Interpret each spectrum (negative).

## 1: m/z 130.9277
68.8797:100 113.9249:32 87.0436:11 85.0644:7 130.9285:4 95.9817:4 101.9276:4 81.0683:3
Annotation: Reads as inorganic or metal-containing ion. The spectrum may be mixed. tR 14.2 min. CE 21.5.

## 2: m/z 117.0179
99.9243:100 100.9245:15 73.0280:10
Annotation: Reads as inorganic or metal-containing ion. The spectrum may be mixed. tR 14.3 min. CE 21.5.

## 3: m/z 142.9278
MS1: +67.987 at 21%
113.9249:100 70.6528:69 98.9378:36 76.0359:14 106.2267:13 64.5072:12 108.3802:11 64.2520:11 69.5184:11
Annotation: Reads as inorganic or metal-containing ion. This scan alone may not settle the call. tR 14.3 min. CE 21.5.

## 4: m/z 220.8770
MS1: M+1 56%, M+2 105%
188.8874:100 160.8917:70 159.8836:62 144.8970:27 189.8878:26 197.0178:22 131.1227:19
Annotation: Reads as inorganic or metal-containing ion. tR 14.3 min. CE 21.5.

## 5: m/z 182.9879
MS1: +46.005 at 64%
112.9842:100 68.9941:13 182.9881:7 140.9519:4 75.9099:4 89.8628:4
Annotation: Reads as inorganic or metal-containing ion. tR 14.3 min. CE 21.5.

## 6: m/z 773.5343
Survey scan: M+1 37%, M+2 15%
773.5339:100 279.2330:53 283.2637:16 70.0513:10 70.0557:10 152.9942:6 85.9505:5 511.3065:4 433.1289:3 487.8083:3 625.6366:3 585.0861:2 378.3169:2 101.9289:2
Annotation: C42H78O10P-; most likely C42H79O10P as [M-H]-. No structure assigned. Likely class: Glycerophospholipids. This scan alone may not settle the call. tR 14.3 min. CE 21.5.
Fragment ions: 279.2330 C18H31O2- | 283.2637 C18H35O2- | 773.5339 precursor

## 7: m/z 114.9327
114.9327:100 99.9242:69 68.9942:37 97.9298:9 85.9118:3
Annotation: Reads as inorganic or metal-containing ion. This scan alone may not settle the call. The spectrum may be mixed. tR 14.4 min. CE 21.5.

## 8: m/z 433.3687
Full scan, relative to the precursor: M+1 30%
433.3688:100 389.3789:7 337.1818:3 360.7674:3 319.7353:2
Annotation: Composition C28H49O3-; not identified further. tR 14.4 min. CE 21.5.

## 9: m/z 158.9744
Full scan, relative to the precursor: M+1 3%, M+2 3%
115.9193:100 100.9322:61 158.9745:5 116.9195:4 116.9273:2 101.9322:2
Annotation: Reads as inorganic or metal-containing ion. tR 14.4 min. CE 21.5.

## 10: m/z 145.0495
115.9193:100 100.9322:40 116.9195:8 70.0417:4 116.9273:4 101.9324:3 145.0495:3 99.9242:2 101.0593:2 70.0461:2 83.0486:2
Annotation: Reads as inorganic or metal-containing ion. The spectrum may be mixed. tR 14.4 min. CE 21.5.

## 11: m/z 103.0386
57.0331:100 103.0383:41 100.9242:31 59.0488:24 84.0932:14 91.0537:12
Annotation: Neutral losses: CO2 to 59.0488, CH2O2 to 57.0331. tR 14.4 min. CE 21.5.

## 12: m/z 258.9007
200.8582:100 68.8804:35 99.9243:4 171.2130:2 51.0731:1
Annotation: Reads as inorganic or metal-containing ion. tR 14.4 min. CE 21.5.

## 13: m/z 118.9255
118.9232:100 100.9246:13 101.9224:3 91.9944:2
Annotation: Reads as inorganic or metal-containing ion. This scan alone may not settle the call. The spectrum may be mixed. tR 14.4 min. CE 21.5.

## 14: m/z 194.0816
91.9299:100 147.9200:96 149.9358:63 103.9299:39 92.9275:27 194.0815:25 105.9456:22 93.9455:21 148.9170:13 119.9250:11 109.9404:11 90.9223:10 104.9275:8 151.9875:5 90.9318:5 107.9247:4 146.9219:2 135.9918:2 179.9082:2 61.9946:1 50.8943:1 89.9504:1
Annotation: Reads as inorganic or metal-containing ion. The spectrum may be mixed. tR 14.4 min. CE 21.5.

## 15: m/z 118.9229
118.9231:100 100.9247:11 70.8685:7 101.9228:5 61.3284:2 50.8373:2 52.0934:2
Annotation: Reads as inorganic or metal-containing ion. This scan alone may not settle the call. The spectrum may be mixed. tR 14.4 min. CE 21.5.

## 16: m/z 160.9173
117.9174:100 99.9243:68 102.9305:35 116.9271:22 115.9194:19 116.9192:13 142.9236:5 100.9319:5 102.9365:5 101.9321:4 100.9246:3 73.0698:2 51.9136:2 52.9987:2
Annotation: Reads as inorganic or metal-containing ion. The spectrum may be mixed. tR 14.4 min. CE 21.5.

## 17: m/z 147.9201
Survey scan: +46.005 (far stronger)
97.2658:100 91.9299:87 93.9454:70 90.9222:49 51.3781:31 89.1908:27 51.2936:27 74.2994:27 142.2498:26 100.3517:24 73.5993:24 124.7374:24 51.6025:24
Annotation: Reads as inorganic or metal-containing ion. This scan alone may not settle the call. tR 14.4 min. CE 21.5.

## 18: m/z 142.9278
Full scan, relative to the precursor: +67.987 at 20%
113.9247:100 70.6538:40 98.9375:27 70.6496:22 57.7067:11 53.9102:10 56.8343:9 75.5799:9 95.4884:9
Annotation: Reads as inorganic or metal-containing ion. This scan alone may not settle the call. tR 14.5 min. CE 21.5.

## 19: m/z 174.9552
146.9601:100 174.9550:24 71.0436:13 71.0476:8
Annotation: Reads as inorganic or metal-containing ion. This scan alone may not settle the call. tR 14.5 min. CE 21.5.

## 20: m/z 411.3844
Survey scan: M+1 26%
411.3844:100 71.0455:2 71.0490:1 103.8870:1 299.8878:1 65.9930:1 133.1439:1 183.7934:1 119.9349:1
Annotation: Composition C26H51O3-; not identified further. This scan alone may not settle the call. tR 14.5 min. CE 21.5.

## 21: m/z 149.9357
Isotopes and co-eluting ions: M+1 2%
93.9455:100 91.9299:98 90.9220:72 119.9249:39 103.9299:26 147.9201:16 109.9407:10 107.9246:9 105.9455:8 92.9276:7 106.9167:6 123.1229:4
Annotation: Reads as inorganic or metal-containing ion. tR 14.5 min. CE 21.5.

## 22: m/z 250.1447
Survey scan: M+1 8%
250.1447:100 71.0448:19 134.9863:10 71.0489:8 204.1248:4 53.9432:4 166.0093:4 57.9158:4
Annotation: Reads as inorganic or metal-containing ion. This scan alone may not settle the call. tR 14.5 min. CE 21.5.

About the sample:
Species: Solanum lycopersicum
Mass spectrometer: Thermo Q Exactive Plus Orbitrap
Study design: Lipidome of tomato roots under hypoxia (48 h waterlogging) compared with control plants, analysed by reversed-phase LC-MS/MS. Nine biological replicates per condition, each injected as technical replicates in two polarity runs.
Sample metadata: extract: isopropanol/chloroform/methanol lipid extraction; strain: Moneymaker; treatment: control (no waterlogging); material: roots; method: C30 reversed phase, negative mode
Title: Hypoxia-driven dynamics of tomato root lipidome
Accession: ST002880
